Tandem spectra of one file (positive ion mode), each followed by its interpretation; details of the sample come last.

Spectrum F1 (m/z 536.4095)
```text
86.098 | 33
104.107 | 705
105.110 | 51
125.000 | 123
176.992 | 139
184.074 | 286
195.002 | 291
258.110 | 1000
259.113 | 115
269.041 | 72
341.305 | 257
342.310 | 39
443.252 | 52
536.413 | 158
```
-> Likely formula C28H58NO6P ([M+H]+, ion C28H59NO6P+). (p = 0.88). RT = 7.8 min.
Assigned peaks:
  536.413 C28H59NO6P+ precursor
  341.305 C21H41O3+
  125.000 C2H6O4P+
  104.107 C5H14NO+
Ranked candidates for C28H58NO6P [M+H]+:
  CC(=CCOCC(O)COP(=O)([O-])OCC[N+](C)(C)C)CCCC(C)CCCC(C)CCCC(C)C (in silico): 0.17
  none of these: 0.83

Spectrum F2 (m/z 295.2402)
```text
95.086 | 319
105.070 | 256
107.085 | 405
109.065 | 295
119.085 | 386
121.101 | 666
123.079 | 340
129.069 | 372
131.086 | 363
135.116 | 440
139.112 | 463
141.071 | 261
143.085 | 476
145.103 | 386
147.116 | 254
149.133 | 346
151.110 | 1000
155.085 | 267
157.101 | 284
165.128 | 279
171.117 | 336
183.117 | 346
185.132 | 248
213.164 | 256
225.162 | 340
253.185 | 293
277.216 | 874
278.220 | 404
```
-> Ion formula probably C22H31+. A better scan would help confirm this. (p = 0.71). RT = 8.0 min.
Assigned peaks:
  225.162 C17H21+ (C5H10 lost)
  213.164 C16H21+ (C6H10 lost)
  185.132 C14H17+
  183.117 C14H15+
  171.117 C13H15+
  157.101 C12H13+
  155.085 C12H11+
  149.133 C11H17+
  147.116 C11H15+
  143.085 C11H11+
  141.071 C11H9+
  135.116 C10H15+
  131.086 C10H11+
  129.069 C10H9+
  121.101 C9H13+
  119.085 C9H11+
  107.085 C8H11+
  105.070 C8H9+
  95.086 C7H11+

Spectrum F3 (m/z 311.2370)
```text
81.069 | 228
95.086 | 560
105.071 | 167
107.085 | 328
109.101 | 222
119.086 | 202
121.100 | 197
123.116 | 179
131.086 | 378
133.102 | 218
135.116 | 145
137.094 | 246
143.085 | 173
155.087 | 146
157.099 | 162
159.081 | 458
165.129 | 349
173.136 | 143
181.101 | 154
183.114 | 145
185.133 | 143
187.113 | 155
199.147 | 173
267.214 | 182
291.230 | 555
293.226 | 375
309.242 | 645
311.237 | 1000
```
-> Ion formula probably C22H31O+. (p = 0.84). RT = 8.5 min.
Assigned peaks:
  311.237 C22H31O+ precursor
  293.226 C22H29+ (H2O lost)
  199.147 C15H19+
  187.113 C13H15O+
  185.133 C14H17+
  181.101 C14H13+
  159.081 C11H11O+
  143.085 C11H11+
  135.116 C10H15+
  133.102 C10H13+
  131.086 C10H11+
  123.116 C9H15+
  121.100 C9H13+
  119.086 C9H11+
  109.101 C8H13+
  107.085 C8H11+
  95.086 C7H11+
  81.069 C6H9+
Ranked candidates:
  Desogestrel, C#CC1(O)CCC2C3CCC4=CCCCC4C3C(=C)CC21CC as [M+H]+: 0.22
  CC(C=CC1=C(C)CCCC1(C)C)=CC=C1CCC(C=O)=C1C as [M+H]+: 0.09
  CC(=O)C1=C(C)CC2C3CC=C4CC(O)CCC4(C)C3CCC12C as [M+H-H2O]+: 0.05
  CC(C=CC1=C(C=CC2=C(C)CCCC2(C)C)CCC1)=CC=O as [M+H]+: 0.04
  CC(C=CC1=C(C)CCCC1(C)C)=CC=CC1=C(C=O)CCC1 as [M+H]+: 0.04
  none of these: 0.56

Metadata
Source given for the study: food metagenome
Acquired on: maXis
Preparation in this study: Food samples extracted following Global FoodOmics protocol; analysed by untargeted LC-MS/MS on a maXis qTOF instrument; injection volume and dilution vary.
Method: dilution 1x
Material: xs trout 15
Dataset: GFOP - subsets - Qemistree
Keywords: food, global foodomics
Accession: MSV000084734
